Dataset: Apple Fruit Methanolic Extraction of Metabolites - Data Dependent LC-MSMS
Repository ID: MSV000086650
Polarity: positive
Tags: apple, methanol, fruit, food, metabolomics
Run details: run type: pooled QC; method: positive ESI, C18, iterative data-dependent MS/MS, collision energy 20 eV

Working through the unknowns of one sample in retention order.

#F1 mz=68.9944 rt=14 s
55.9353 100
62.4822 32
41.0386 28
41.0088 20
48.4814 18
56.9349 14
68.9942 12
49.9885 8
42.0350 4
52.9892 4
Likely inorganic or metal-containing ion. This scan alone may not settle the call. Estimated probability 0.78.

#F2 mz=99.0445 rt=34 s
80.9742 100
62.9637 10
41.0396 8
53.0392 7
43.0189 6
Ion formula probably C5H7O2+. Much of the strong signal is not assigned to this ion.

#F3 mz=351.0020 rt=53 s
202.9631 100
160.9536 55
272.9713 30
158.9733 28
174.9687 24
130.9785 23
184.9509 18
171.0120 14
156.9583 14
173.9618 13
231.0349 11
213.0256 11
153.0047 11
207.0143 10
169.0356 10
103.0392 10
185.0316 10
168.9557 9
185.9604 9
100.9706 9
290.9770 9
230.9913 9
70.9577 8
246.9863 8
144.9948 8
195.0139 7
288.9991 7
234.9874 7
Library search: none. Formula: undetermined. Mass differences fit C6H8O6 to 174.9687. Low-mass fragments fit 103.0392 C4H7O3+.
